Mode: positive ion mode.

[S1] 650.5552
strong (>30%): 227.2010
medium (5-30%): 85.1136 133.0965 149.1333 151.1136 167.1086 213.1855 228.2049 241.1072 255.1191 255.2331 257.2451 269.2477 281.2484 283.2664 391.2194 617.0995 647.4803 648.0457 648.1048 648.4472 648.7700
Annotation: Small ions: 149.1333 C11H17+, 133.0965 C5H13N2O2+. Eluted at 558 s.

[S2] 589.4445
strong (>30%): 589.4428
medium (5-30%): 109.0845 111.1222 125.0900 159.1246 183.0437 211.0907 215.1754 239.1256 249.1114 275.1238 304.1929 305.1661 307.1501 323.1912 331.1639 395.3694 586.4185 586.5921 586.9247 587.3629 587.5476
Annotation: Tentative composition C36H61O6+. This scan alone may not settle the call. Eluted at 559 s.

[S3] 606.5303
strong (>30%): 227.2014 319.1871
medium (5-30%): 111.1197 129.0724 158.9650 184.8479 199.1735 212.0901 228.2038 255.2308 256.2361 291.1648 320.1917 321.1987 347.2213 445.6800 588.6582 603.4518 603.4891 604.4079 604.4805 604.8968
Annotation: Tentative composition C34H72NO7+. Eluted at 562 s.

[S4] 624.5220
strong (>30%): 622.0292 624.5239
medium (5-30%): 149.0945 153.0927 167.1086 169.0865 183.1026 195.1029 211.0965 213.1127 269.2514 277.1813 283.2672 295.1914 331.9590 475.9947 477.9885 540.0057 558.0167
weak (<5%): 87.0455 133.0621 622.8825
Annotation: Tentative composition C37H70NO6+. Eluted at 563 s.

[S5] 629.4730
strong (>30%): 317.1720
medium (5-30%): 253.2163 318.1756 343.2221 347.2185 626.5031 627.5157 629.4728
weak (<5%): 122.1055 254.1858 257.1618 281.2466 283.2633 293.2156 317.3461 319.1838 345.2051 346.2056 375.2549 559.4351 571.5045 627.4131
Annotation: Ion C37H66NaO6+, likely [M+Na]+ of C37H66O6; structure open. Another ion of the same compound would help confirm this. Eluted at 564 s.
Annotated peaks: m/z 253.2163 C16H29O2+ | m/z 283.2633 C18H35O2+ | m/z 317.1720 C17H26NaO4+ | m/z 347.2185 C19H32NaO4+ | m/z 375.2549 C23H35O4+ | m/z 629.4728 C37H66NaO6+ precursor

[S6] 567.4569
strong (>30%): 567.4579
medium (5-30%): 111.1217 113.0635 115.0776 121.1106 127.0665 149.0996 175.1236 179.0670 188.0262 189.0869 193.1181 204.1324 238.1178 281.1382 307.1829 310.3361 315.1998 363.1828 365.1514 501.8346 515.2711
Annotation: Tentative composition C32H64NaO6+. Another ion of the same compound would help confirm this. Eluted at 566 s.

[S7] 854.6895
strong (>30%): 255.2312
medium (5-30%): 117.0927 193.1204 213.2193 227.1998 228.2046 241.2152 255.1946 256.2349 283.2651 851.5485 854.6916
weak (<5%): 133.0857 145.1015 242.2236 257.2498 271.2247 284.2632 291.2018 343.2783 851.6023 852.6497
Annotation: Ion C46H96NO12+, likely [M+NH4]+ of C46H92O12; structure open. Class: Fatty Acyls. Eluted at 571 s.
Annotated peaks: m/z 145.1015 C11H13+ | m/z 227.1998 C14H27O2+ | m/z 241.2152 C15H29O2+ | m/z 255.1946 C15H27O3+ | m/z 255.2312 C16H31O2+ | m/z 283.2651 C18H35O2+ | m/z 854.6916 C46H96NO12+ precursor
Candidates for C46H92O12 [M+NH4]+, with the chance of each: CCCCCCCCCCCCCC(=O)OCCOCCOCCOCCOCCOCCOCCOCCOCCOCCOCCCCCCCCCCCC (in silico) 0.15 | CCCCCCCCCCCCCCOCCOCCOCCOCCOCCOCCOCCOCCOCCOCCOC(=O)CCCCCCCCCCC (in silico) 0.06 | something else 0.79

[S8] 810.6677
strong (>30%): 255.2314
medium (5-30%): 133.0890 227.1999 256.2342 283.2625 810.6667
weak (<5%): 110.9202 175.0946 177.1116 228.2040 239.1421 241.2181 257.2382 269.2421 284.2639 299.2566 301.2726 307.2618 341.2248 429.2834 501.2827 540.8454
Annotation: Ion C44H92NO11+, likely [M+NH4]+ of C44H88O11; structure open. Eluted at 573 s.
Annotated peaks: m/z 227.1999 C14H27O2+ | m/z 255.2314 C16H31O2+ | m/z 283.2625 C18H35O2+ | m/z 299.2566 C18H35O3+ | m/z 301.2726 C18H37O3+ | m/z 810.6667 C44H92NO11+ precursor
Candidates for C44H88O11 [M+NH4]+, with the chance of each: CCCCCCCCCCCCCC(=O)OCCOCCOCCOCCOCCOCCOCCOCCOCCOCCCCCCCCCCCC (in silico) 0.14 | CCCCCCCCCCCCCCOCCOCCOCCOCCOCCOCCOCCOCCOCCOC(=O)CCCCCCCCCCC (in silico) 0.06 | something else 0.80

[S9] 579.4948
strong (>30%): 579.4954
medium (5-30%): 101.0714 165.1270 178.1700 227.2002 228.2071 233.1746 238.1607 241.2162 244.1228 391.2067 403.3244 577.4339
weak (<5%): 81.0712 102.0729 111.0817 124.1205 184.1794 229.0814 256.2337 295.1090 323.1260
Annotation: Tentative composition C34H68NaO5+. Another ion of the same compound would help confirm this. Eluted at 574 s.

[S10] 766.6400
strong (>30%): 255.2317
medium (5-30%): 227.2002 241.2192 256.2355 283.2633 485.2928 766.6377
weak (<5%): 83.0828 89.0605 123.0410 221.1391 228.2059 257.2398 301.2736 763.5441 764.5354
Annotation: Tentative composition C42H88NO10+. Eluted at 577 s.
Annotated peaks: m/z 227.2002 C14H27O2+ | m/z 255.2317 C16H31O2+ | m/z 283.2633 C18H35O2+ | m/z 766.6377 C42H88NO10+ precursor
Candidates for C42H84O10 [M+NH4]+, with the chance of each: CCCCCCCCCCCCCC(=O)OCCOCCOCCOCCOCCOCCOCCOCCOCCCCCCCCCCCC (in silico) 0.14 | CCCCCCCCCCCCCCOCCOCCOCCOCCOCCOCCOCCOCCOC(=O)CCCCCCCCCCC (in silico) 0.03 | something else 0.83

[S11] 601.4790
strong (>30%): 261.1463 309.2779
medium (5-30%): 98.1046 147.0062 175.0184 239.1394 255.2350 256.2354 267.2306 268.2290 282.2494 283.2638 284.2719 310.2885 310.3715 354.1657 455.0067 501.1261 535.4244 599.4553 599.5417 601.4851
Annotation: Ranked ion formulas (unconfirmed): C33H65N2O7+ 0.10. Eluted at 580 s.

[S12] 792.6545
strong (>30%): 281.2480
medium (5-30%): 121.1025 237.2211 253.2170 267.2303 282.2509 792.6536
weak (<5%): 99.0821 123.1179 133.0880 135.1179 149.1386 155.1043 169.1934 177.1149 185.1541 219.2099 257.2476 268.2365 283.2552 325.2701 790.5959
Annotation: Tentative composition C44H90NO10+. Eluted at 581 s.
Annotated peaks: m/z 135.1179 C10H15+ | m/z 237.2211 C16H29O+ | m/z 253.2170 C16H29O2+ | m/z 267.2303 C17H31O2+ | m/z 281.2480 C18H33O2+ | m/z 792.6536 C44H90NO10+ precursor
Candidates for C44H86O10 [M+NH4]+, with the chance of each: CCCCCCC=CCCCCCCCC(=O)OCCOCCOCCOCCOCCOCCOCCOCCOCCCCCCCCCCCC (in silico) 0.19 | something else 0.81

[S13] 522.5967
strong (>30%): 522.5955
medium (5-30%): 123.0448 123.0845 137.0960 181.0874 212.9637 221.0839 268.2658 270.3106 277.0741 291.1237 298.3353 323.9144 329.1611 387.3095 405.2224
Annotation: Tentative composition C36H76N+. Eluted at 586 s.

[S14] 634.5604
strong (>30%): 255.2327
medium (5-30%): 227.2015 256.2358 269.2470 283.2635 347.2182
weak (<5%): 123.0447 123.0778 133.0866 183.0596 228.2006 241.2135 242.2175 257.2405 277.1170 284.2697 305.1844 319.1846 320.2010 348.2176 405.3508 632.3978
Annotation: Tentative composition C36H76NO7+. Eluted at 588 s.
Annotated peaks: m/z 227.2015 C14H27O2+ | m/z 255.2327 C16H31O2+ | m/z 269.2470 C17H33O2+ | m/z 283.2635 C18H35O2+

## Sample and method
Sample origin: Homo sapiens
Acquired on: maXis
Method: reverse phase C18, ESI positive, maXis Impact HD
Time: lab visit
Extract: methanol 100%
Side: Left
Clinical group: transplant recipients, chronic illness
Treatment: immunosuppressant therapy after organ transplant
Material: face skin swab
Project: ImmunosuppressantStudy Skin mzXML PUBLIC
